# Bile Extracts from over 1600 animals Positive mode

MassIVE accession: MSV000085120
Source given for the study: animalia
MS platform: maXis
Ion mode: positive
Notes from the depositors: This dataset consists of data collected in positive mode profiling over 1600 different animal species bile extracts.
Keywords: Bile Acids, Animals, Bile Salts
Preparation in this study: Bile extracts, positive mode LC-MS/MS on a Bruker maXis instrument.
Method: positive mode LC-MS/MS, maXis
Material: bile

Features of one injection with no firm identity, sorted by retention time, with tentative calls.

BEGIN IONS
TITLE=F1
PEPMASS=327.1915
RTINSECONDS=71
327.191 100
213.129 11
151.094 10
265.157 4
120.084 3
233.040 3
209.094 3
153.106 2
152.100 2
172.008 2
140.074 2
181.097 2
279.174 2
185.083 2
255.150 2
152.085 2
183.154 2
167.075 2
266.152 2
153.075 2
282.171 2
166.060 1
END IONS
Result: Mass differences fit CH3NO to 282.171.

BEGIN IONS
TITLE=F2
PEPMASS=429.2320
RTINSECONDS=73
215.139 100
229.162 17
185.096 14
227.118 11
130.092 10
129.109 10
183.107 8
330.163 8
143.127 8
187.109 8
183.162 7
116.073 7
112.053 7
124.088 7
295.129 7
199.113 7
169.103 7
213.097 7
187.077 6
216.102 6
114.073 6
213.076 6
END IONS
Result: Likely formula C19H32N4O7 ([M+H]+, ion C19H33N4O7+). This scan alone may not settle the call. Confidence 0.85.
Peaks:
- 124.088 = C6H10N3+
- 169.103 = C13H13+
- 183.162 = C9H19N4+
- 187.077 = C12H11O2+
- 187.109 = C8H15N2O3+
- 199.113 = C14H15O+
- 213.076 = C10H13O5+
- 213.097 = C7H17O7+
- 215.139 = C10H19N2O3+
- 227.118 = C14H15N2O+
- 295.129 = C14H19N2O5+ (loss of C5H14N2O2)
Chance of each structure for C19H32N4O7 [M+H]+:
- CC(C)C(N)C(=O)NC(CC(=O)O)C(=O)N1CCCC1C(=O)NC(C(=O)O)C(C)C (in silico): 0.11
- none of these: 0.89

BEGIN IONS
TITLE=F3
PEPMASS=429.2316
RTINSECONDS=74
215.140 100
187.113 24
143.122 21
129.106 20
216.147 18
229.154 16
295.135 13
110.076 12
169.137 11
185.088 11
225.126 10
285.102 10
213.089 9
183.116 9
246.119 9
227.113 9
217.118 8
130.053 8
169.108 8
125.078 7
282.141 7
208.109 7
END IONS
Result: Likely formula C19H32N4O7 ([M+H]+, ion C19H33N4O7+). This scan alone may not settle the call. Confidence 0.82.
Peaks:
- 169.108 = C7H13N4O+
- 187.113 = C13H15O+
- 208.109 = C10H14N3O2+
- 213.089 = C9H13N2O4+
- 215.140 = C10H19N2O3+
- 217.118 = C9H17N2O4+
- 225.126 = C11H17N2O3+
Chance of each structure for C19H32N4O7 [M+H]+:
- CC(C)C(N)C(=O)NC(CC(=O)O)C(=O)N1CCCC1C(=O)NC(C(=O)O)C(C)C (in silico): 0.11
- none of these: 0.89

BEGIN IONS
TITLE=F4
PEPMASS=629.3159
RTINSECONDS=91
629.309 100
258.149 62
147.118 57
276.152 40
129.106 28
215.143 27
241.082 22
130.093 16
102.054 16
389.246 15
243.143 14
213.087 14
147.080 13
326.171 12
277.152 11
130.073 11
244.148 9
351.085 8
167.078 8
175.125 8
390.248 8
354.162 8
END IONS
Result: Fragments with one fitting formula: 147.118 C11H15+, 102.054 C4H8NO2+.

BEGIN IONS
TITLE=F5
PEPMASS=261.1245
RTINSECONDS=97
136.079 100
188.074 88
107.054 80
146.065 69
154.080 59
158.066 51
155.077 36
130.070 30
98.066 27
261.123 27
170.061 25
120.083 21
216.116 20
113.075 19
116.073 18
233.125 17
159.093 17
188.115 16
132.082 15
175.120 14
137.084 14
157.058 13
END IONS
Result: Ion formula probably C14H17N2O3+. The call may need more than this one scan. Some main peaks are unassigned, so the spectrum may be mixed.

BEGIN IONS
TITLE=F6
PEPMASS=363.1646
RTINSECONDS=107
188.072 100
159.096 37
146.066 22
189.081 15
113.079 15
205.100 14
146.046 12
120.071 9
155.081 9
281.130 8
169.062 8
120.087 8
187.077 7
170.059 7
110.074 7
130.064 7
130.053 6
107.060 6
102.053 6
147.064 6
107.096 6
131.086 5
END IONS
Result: [M+H]+ of C17H22N4O5; a weak lead is CC(O)C(NC(=O)CN)C(=O)NC(Cc1c[nH]c2ccccc12)C(=O)O or something close to it. This scan alone may not settle the call. Confidence 0.68.
Peaks:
- 107.060 = C6H7N2+
- 130.064 = C9H8N+
- 131.086 = C10H11+
- 146.046 = C5H8NO4+
- 169.062 = C7H9N2O3+ (loss of C10H14N2O2)
- 187.077 = C12H11O2+ (loss of C5H12N4O3)
- 188.072 = C11H10NO2+ (loss of C6H13N3O3)
Chance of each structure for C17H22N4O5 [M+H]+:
- CC(O)C(NC(=O)CN)C(=O)NC(Cc1c[nH]c2ccccc12)C(=O)O: 0.68
- none of these: 0.32

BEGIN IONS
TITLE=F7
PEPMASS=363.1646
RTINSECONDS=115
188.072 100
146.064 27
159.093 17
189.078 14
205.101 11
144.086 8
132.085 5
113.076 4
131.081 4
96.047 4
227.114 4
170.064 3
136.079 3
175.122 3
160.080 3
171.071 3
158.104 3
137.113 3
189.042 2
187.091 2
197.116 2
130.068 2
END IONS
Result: [M+H]+ of C17H22N4O5; probably CC(O)C(NC(=O)CN)C(=O)NC(Cc1c[nH]c2ccccc12)C(=O)O or a near isomer. Confidence 0.74.
Peaks:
- 131.081 = C5H11N2O2+
- 159.093 = C10H11N2+
- 188.072 = C11H10NO2+ (loss of C6H13N3O3)
Chance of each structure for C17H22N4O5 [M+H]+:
- CC(O)C(NC(=O)CN)C(=O)NC(Cc1c[nH]c2ccccc12)C(=O)O: 0.74
- none of these: 0.26

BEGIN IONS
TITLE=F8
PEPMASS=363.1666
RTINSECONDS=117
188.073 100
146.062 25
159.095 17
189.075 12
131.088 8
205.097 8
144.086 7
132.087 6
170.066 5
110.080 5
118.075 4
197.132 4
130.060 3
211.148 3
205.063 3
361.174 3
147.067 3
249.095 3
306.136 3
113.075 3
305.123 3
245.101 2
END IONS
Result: [M+H]+ of C17H22N4O5; probably CC(O)C(NC(=O)CN)C(=O)NC(Cc1c[nH]c2ccccc12)C(=O)O or a near isomer. Likely class: Carboxylic acids and derivatives. Confidence 0.72.
Peaks:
- 188.073 = C11H10NO2+ (loss of C6H13N3O3)
- 205.097 = C11H13N2O2+ (loss of C6H10N2O3)
Chance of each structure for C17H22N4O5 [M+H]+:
- CC(O)C(NC(=O)CN)C(=O)NC(Cc1c[nH]c2ccccc12)C(=O)O: 0.72
- none of these: 0.28

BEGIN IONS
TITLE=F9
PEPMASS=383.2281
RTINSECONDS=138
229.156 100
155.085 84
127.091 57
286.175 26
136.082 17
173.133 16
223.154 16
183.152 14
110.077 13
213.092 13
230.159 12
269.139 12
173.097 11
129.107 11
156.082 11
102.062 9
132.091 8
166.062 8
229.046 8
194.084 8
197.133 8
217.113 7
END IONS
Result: Likely formula C18H30N4O5 ([M+H]+, ion C18H31N4O5+). Confidence 0.82.
Peaks:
- 155.085 = C12H11+
- 156.082 = C11H10N+
- 166.062 = C7H8N3O2+
- 173.097 = C12H13O+
- 173.133 = C13H17+
- 197.133 = C15H17+ (loss of C3H14N4O5)
- 229.156 = C11H21N2O3+ (loss of C7H10N2O2)
Chance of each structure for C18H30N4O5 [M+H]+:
- CC(C)CC(NC(=O)C1CCCN1C(=O)CNC(=O)C1CCCN1)C(=O)O (in silico): 0.05
- CCC(C)C(NC(=O)C1CCCN1C(=O)CNC(=O)C1CCCN1)C(=O)O (in silico): 0.05
- CC(C)CC(NC(=O)C1CCCN1C(=O)C1CCCN1C(=O)CN)C(=O)O (in silico): 0.03
- none of these: 0.87

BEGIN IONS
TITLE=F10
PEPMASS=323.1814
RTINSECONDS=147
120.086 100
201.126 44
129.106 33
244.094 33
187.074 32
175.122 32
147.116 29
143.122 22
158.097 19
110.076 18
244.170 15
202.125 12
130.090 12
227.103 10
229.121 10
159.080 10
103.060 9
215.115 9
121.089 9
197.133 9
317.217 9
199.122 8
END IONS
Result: Fragments with one fitting formula: 158.097 C11H12N+.

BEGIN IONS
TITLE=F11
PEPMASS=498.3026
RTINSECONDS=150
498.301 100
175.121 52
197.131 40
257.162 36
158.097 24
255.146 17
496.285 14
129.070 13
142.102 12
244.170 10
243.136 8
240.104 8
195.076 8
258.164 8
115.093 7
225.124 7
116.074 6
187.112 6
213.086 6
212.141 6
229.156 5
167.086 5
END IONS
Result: Fragments with one fitting formula: 158.097 C11H12N+, 129.070 C10H9+.

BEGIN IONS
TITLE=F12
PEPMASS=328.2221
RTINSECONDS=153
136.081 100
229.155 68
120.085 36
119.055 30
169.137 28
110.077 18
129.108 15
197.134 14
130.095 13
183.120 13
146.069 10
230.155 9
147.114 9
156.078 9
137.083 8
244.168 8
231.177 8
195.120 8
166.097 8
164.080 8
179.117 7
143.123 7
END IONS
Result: The ion is C16H30N3O4+. This scan alone may not settle the call. Some main peaks are unassigned, so the spectrum may be mixed.

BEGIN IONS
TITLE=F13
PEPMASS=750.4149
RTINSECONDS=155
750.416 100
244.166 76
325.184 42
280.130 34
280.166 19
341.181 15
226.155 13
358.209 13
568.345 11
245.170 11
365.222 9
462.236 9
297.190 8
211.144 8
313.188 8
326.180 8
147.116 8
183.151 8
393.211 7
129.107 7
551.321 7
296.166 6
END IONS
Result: Ion formula probably C34H56N9O10+. Confidence 0.75.
Peaks:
- 147.116 = C11H15+
- 183.151 = C10H19N2O+
- 226.155 = C11H20N3O2+
- 244.166 = C11H22N3O3+
- 296.166 = C19H22NO2+
- 325.184 = C10H25N6O6+
- 750.416 = precursor

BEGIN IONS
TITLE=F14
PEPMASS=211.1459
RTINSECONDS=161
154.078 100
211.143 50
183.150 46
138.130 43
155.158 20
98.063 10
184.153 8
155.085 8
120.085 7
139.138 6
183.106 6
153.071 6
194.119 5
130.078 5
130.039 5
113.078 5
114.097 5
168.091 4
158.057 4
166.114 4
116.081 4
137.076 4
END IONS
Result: Likely formula C11H18N2O2 ([M+H]+, ion C11H19N2O2+). Some main peaks are unassigned, so the spectrum may be mixed.

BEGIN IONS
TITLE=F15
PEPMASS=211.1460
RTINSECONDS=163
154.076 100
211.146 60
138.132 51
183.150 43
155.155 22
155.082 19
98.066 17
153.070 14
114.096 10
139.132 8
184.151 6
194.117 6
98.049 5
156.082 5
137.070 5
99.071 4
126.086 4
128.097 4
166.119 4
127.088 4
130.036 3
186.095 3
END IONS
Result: Likely formula C11H18N2O2 ([M+H]+, ion C11H19N2O2+). Some main peaks are unassigned, so the spectrum may be mixed.

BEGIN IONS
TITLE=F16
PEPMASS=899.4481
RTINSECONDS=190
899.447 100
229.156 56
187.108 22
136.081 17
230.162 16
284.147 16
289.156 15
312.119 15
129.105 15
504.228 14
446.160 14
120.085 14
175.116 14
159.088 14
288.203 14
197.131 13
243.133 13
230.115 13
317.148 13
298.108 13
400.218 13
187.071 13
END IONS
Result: No confident match or formula.

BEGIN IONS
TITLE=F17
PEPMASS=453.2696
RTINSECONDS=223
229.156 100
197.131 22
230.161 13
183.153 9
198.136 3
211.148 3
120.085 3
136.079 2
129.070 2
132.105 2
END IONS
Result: Ion formula probably C22H37N4O6+. Confidence 0.75.
Peaks:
- 197.131 = C10H17N2O2+
- 229.156 = C11H21N2O3+

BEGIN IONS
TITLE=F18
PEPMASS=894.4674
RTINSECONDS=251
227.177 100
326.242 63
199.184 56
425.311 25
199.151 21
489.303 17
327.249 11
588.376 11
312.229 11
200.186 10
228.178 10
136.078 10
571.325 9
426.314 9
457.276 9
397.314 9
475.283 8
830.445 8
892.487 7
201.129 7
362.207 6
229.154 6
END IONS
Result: Ion formula probably C47H65N7NaO9+. Another ion of the same compound would help confirm this. Confidence 0.88.
Peaks:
- 201.129 = C14H17O+
- 327.249 = C13H32N6NaO2+

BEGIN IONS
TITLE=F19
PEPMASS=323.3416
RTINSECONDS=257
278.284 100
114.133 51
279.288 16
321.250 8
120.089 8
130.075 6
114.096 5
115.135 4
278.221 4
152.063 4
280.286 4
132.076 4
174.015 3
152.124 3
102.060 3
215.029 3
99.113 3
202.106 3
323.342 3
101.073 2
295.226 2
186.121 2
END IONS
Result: Ion formula probably C21H43N2+. Confidence 0.68.
Peaks:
- 278.284 = C19H36N+ (loss of C2H7N)
- 323.342 = precursor

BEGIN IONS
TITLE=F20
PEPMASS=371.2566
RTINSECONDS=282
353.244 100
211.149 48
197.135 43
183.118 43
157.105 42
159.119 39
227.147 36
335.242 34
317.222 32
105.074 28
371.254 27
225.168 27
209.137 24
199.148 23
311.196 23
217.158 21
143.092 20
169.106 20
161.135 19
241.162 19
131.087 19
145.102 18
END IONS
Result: The ion is C24H35O3+. This scan alone may not settle the call. Some main peaks are unassigned, so the spectrum may be mixed.

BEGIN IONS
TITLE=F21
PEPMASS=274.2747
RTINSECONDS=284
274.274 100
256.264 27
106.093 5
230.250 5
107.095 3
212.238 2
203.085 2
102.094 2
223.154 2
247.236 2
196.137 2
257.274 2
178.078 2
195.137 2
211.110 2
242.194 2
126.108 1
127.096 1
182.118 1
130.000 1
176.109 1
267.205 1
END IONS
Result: Likely formula C16H35NO2 ([M+H]+, ion C16H36NO2+). Confidence 0.76.
Peaks:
- 212.238 = C14H30N+ (loss of C2H6O2)
- 230.250 = C14H32NO+ (loss of C2H4O)
- 256.264 = C16H34NO+ (loss of H2O)
- 274.274 = precursor

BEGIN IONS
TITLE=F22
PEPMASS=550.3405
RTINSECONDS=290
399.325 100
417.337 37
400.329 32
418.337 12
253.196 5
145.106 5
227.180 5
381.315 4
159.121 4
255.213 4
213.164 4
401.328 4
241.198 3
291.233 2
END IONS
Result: Likely formula C27H48O8S ([M+NH4]+, ion C27H52NO8S+).
